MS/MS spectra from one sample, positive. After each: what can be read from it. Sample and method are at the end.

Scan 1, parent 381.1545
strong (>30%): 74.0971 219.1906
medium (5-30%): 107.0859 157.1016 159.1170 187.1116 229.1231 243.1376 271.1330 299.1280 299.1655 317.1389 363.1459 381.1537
C19H25O8+; most likely C19H24O8 as [M+H]+. No structure assigned. RT 5.1 min.
Fragment ions: 107.0859 C8H11+ | 157.1016 C12H13+ | 159.1170 C12H15+ | 187.1116 C13H15O+ | 229.1231 C15H17O2+ | 271.1330 C17H19O3+ | 299.1280 C18H19O4+ | 317.1389 C18H21O5+ | 363.1459 C19H23O7+ | 381.1537 C19H25O8+ precursor

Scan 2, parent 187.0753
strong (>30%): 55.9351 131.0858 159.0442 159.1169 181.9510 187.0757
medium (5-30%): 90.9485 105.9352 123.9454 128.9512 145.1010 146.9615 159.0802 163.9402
The ion is C12H11O2+. Some main peaks are unassigned, so the spectrum may be mixed. RT 5.8 min.

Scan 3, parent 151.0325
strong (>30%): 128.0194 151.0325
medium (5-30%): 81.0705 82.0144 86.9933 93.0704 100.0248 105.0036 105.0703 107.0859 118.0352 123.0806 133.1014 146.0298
No confident formula. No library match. RT 5.6 min.

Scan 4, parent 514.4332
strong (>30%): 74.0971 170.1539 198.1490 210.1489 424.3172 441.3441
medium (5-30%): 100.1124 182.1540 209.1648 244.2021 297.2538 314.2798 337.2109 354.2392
Small ions: 100.1124 C6H14N+, 74.0971 C4H12N+. No confident formula. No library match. RT 5.2 min.

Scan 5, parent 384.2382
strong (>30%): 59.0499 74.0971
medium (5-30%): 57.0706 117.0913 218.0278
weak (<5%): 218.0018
Ion formula probably C20H34NO6+. RT 5.4 min.
Fragment ions: 57.0706 C4H9+ | 59.0499 C3H7O+ | 74.0971 C4H12N+ | 117.0913 C6H13O2+

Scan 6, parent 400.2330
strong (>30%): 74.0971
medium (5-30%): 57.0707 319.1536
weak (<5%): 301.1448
Ion formula probably C20H34NO7+. This ion alone may not settle the call. RT 5.3 min.
Fragment ions: 57.0707 C4H9+ | 74.0971 C4H12N+ | 301.1448 C18H21O4+

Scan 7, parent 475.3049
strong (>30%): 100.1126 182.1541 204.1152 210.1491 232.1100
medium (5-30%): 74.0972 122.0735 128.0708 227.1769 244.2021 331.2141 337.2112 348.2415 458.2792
Neutral losses: NH3 to 458.2792. Small ions: 128.0708 C6H10NO2+, 100.1126 C6H14N+. No confident formula. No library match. RT 5.2 min.

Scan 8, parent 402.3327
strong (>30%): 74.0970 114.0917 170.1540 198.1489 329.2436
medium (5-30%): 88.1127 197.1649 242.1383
Small ions: 170.1540 C10H20NO+, 114.0917 C6H12NO+, 88.1127 C5H14N+, 74.0970 C4H12N+. Tentative formulas, best first: C21H44N3O4+ (score 0.14, explains 78%). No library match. RT 5.5 min.

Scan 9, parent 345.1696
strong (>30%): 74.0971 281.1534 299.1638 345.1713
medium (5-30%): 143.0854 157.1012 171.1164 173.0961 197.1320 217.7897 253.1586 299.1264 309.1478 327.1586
The ion is C20H25O5+. RT 5.4 min.

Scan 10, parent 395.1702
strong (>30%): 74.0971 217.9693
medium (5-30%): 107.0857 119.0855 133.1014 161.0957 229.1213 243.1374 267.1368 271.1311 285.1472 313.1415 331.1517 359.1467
C20H27O8+; most likely C20H26O8 as [M+H]+. No structure assigned. RT 5.3 min.

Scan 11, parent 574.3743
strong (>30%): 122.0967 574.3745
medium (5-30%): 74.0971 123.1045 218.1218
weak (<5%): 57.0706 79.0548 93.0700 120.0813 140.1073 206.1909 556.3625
Ion formula probably C33H52NO7+. This ion alone may not settle the call. RT 5.1 min.
Fragment ions: 57.0706 C4H9+ | 74.0971 C4H12N+ | 79.0548 C6H7+ | 93.0700 C7H9+ | 120.0813 C8H10N+ | 122.0967 C8H12N+ | 140.1073 C8H14NO+ | 206.1909 C14H24N+ | 574.3745 C33H52NO7+ precursor

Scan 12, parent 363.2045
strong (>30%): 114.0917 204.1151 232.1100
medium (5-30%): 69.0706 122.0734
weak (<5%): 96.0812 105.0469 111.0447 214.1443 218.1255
Likely calcium adduct ion: CaC14H33N3O5+. RT 5.5 min.

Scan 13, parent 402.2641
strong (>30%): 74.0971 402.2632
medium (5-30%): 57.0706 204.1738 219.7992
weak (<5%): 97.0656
Small ions: 74.0971 C4H12N+. Tentative formulas, best first: C24H36NO4+ (score 0.38, explains 34%). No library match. RT 5.1 min.

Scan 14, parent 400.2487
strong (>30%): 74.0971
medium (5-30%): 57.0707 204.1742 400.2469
Tentative formulas, best first: C24H34NO4+ (score 0.75, explains 54%). Top candidate: [M+H]+ of C24H33NO4. Under C24H34NO4+: assigned ions: 74.0971 C4H12N+, 57.0707 C4H9+. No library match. RT 5.1 min.

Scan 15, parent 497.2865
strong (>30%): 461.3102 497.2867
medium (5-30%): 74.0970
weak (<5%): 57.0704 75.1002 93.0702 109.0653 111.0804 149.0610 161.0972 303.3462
Ion formula probably C25H41N2O8+. This ion alone may not settle the call. RT 5.2 min.

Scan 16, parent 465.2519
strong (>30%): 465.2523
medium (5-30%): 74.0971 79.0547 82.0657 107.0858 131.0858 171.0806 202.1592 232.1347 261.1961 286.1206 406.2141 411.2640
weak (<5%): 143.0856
Small ions: 171.0806 C12H11O+, 143.0856 C11H11+, 131.0858 C10H11+, 107.0858 C8H11+, 82.0657 C5H8N+, 79.0547 C6H7+. No confident formula. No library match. RT 5.1 min.

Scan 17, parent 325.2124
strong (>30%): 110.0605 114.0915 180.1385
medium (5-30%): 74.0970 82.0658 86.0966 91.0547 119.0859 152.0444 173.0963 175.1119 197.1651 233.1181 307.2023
The ion is C17H29N2O4+. This scan alone may not settle the call. RT 5.2 min.
Fragment ions: 74.0970 C4H12N+ | 82.0658 C5H8N+ | 86.0966 C5H12N+ | 91.0547 C7H7+ | 110.0605 C6H8NO+ | 114.0915 C6H12NO+ | 119.0859 C9H11+ | 173.0963 C12H13O+ | 175.1119 C12H15O+ | 180.1385 C11H18NO+ | 197.1651 C11H21N2O+ | 233.1181 C14H17O3+ | 307.2023 C17H27N2O3+

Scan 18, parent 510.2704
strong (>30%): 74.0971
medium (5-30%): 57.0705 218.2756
Small ions: 74.0971 C4H12N+. Tentative formulas, best first: C26H40NO9+ (score 0.23, explains 47%). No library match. RT 5.7 min.

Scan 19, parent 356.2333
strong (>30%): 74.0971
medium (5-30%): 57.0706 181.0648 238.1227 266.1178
Small ions: 74.0971 C4H12N+. Tentative formulas, best first: C21H30N3O2+ (score 0.39, explains 52%). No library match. RT 5.7 min.

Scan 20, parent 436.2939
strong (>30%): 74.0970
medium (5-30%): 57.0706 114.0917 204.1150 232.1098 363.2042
Small ions: 114.0917 C6H12NO+, 74.0970 C4H12N+. No confident formula. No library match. RT 5.5 min.

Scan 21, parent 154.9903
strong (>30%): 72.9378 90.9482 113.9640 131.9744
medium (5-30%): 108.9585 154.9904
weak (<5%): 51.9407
Reads as inorganic or metal-containing ion. RT 5.7 min.

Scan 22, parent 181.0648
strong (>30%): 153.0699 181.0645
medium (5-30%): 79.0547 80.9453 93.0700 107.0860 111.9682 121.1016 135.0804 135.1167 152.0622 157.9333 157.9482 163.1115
Ion formula probably C13H9O+. RT 5.7 min.

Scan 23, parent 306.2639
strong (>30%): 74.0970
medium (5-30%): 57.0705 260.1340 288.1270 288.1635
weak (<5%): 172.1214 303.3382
Tentative formulas, best first: C16H36NO4+ (score 0.65, explains 39%). Under C16H36NO4+: fragments: 74.0970 C4H12N+, 57.0705 C4H9+. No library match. RT 5.4 min.

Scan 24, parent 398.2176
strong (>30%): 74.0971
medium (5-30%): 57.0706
Ion formula probably C20H32NO7+. RT 5.3 min.
Fragment ions: 57.0706 C4H9+ | 74.0971 C4H12N+

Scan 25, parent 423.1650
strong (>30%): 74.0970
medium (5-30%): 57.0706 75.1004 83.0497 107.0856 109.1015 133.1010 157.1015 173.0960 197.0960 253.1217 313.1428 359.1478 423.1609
The ion is C21H27O9+. This scan alone may not settle the call. RT 5.3 min.

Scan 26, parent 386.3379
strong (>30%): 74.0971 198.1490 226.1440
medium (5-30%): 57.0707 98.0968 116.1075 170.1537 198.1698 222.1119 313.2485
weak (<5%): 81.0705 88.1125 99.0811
Tentative formulas, best first: C21H44N3O3+ (score 0.58, explains 53%). Top candidate: [M+H]+ of C21H43N3O3. Under C21H44N3O3+: assigned ions: 313.2485 C17H33N2O3+, 198.1490 C11H20NO2+, 170.1537 C10H20NO+, 116.1075 C6H14NO+, 99.0811 C6H11O+, 98.0968 C6H12N+, 88.1125 C5H14N+, 81.0705 C6H9+, 74.0971 C4H12N+, 57.0707 C4H9+. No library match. RT 5.7 min.

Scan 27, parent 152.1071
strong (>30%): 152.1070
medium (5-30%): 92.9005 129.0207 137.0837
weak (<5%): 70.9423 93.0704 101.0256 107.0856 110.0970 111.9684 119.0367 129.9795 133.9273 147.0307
The ion is C9H14NO+. RT 5.7 min.

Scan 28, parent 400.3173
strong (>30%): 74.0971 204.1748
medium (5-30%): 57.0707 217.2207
Tentative formulas, best first: C21H42N3O4+ (score 0.53, explains 50%). Top candidate: [M+H]+ of C21H41N3O4. Under C21H42N3O4+: assigned ions: 204.1748 C14H22N+, 74.0971 C4H12N+, 57.0707 C4H9+. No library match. RT 5.1 min.

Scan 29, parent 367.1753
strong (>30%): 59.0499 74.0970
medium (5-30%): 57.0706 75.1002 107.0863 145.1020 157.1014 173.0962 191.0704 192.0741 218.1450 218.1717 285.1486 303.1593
C19H27O7+; most likely C19H26O7 as [M+H]+. No structure assigned. RT 5.6 min.
Fragment ions: 57.0706 C4H9+ | 59.0499 C3H7O+ | 107.0863 C8H11+ | 145.1020 C11H13+ | 157.1014 C12H13+ | 173.0962 C12H13O+ | 191.0704 C11H11O3+ | 285.1486 C18H21O3+ | 303.1593 C18H23O4+

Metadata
Source given for the study: environmental samples
MS platform: Q Exactive
Method: LC-MS/MS positive mode, Q Exactive
Material: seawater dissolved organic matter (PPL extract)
Setting: shipboard incubation experiment
Dataset: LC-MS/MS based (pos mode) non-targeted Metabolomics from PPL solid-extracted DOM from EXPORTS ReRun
Tags: dom, EXPORTS, Marine Metabolomics
Accession: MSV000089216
